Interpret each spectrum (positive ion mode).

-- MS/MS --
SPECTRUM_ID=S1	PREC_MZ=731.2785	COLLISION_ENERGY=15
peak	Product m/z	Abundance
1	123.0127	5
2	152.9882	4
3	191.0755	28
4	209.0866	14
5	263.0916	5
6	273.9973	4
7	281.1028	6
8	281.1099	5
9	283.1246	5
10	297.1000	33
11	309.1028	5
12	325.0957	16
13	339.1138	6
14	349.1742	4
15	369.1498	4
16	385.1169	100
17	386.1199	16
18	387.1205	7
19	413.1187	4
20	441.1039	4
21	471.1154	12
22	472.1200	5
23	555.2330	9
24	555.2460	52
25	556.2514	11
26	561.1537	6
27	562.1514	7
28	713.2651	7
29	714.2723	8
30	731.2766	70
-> Precursor loses C6H8O6 to 555.2460. tR 4.6 min.

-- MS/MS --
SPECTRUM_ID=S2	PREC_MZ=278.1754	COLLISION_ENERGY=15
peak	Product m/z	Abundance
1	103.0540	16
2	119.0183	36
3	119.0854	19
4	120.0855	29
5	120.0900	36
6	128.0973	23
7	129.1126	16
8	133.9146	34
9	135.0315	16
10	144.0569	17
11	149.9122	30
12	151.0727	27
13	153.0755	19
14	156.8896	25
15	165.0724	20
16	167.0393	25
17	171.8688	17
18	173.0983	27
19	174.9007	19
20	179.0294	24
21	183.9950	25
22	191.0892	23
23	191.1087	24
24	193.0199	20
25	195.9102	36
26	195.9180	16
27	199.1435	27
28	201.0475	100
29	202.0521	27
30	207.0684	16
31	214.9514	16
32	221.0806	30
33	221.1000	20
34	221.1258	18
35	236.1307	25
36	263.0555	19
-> Ion formula probably C16H24NO3+. This scan alone may not settle the call. Much of the strong signal is not assigned to this ion. tR 6.1 min.

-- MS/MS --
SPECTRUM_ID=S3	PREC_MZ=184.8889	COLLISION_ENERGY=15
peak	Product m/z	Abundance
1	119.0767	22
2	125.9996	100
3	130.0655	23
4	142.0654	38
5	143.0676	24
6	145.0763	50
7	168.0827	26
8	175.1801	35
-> Unknown. The spectrum may be mixed. tR 9.7 min.

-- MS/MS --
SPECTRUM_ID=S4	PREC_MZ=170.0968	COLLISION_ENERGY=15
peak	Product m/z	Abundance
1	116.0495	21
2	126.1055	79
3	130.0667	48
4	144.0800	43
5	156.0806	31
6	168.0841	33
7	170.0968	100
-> Ion formula probably C12H12N+. tR 9.3 min.

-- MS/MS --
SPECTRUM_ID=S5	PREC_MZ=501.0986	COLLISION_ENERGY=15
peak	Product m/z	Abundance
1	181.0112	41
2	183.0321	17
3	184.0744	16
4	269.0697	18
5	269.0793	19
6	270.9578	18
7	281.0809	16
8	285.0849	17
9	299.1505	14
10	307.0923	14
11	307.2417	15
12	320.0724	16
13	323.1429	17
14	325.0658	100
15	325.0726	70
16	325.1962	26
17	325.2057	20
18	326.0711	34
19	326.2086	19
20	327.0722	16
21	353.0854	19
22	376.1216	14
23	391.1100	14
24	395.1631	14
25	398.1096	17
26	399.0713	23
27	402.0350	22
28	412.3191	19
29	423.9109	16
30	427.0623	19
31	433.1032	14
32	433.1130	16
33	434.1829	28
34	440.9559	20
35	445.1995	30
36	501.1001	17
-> Ion formula probably C22H22NaO12+. Much of the strong signal is not assigned to this ion. tR 4.9 min.

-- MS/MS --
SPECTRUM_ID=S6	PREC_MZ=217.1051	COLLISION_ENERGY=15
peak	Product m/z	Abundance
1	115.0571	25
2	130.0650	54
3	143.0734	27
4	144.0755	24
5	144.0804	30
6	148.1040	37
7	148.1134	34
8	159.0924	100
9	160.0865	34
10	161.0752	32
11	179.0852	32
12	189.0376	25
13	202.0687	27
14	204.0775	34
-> Fragments with one fitting formula: 144.0755 C5H10N3O2+. tR 9.6 min.

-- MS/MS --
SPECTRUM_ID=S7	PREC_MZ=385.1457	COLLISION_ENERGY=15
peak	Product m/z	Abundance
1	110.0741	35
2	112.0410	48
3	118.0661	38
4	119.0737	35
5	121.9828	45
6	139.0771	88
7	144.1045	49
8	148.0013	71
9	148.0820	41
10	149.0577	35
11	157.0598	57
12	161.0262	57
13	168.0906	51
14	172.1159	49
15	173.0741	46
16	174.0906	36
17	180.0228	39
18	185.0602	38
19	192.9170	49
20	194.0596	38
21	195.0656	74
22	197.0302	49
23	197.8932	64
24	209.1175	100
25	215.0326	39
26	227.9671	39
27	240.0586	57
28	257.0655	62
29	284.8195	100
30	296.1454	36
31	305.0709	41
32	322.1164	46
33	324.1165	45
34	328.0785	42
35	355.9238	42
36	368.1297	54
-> Ion formula probably C16H26NaO9+. This ion alone may not settle the call. Much of the strong signal is not assigned to this ion. tR 3.1 min.

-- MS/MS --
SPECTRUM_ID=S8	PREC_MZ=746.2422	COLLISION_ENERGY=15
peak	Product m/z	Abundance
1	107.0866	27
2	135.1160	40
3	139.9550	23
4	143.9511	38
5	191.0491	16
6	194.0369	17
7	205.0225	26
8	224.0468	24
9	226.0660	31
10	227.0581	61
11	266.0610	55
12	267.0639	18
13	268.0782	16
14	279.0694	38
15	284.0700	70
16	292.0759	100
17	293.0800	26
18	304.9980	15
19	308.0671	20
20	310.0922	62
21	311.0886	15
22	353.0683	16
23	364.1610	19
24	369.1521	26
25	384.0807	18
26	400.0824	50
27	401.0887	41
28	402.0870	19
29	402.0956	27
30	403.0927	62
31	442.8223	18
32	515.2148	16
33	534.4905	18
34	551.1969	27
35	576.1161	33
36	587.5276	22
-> Fragments with one fitting formula: 107.0866 C8H11+. Formula candidates: C39H40NO14+ 0.17. tR 4.6 min.

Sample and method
MS platform: Waters SYNAPT G2-S
